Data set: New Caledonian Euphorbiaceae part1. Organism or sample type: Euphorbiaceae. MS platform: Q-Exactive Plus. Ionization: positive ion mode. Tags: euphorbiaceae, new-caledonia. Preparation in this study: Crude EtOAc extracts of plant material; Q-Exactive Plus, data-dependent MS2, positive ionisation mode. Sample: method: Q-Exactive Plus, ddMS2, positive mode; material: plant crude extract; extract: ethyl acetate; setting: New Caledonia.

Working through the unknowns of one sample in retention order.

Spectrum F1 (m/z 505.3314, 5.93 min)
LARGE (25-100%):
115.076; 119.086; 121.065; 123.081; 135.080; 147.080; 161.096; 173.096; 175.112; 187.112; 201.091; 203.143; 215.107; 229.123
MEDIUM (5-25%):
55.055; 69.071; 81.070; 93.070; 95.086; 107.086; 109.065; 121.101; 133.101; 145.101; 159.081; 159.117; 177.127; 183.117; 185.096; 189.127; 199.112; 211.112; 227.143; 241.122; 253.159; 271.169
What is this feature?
Small ions: 135.080 C9H11O+, 123.081 C8H11O+, 121.065 C8H9O+, 119.086 C9H11+, 115.076 C6H11O2+, 109.065 C7H9O+, 107.086 C8H11+, 95.086 C7H11+, 93.070 C7H9+, 81.070 C6H9+, 69.071 C5H9+, 55.055 C4H7+. Formula: undetermined. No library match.

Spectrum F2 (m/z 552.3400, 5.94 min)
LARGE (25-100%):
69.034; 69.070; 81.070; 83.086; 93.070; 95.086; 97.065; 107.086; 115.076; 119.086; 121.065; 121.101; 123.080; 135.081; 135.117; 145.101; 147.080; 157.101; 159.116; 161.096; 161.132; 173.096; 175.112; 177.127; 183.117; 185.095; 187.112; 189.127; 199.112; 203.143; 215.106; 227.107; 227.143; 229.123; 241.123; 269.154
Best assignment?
Small ions: 161.132 C12H17+, 157.101 C12H13+, 135.081 C9H11O+, 123.080 C8H11O+, 121.065 C8H9O+, 119.086 C9H11+, 115.076 C6H11O2+, 107.086 C8H11+, 97.065 C6H9O+, 95.086 C7H11+, 93.070 C7H9+, 83.086 C6H11+, 81.070 C6H9+, 69.070 C5H9+, 69.034 C4H5O+. Formula: undetermined. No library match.

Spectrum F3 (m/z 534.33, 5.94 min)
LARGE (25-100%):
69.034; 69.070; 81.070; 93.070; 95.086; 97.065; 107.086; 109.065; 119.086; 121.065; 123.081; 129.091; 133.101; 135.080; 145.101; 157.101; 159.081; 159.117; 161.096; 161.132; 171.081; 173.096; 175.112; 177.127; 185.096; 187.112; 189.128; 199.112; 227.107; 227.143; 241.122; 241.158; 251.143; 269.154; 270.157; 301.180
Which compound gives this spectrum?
Small ions: 161.132 C12H17+, 157.101 C12H13+, 135.080 C9H11O+, 129.091 C7H13O2+, 123.081 C8H11O+, 121.065 C8H9O+, 119.086 C9H11+, 109.065 C7H9O+, 107.086 C8H11+, 97.065 C6H9O+, 95.086 C7H11+, 93.070 C7H9+, 81.070 C6H9+, 69.070 C5H9+, 69.034 C4H5O+. Formula: undetermined. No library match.
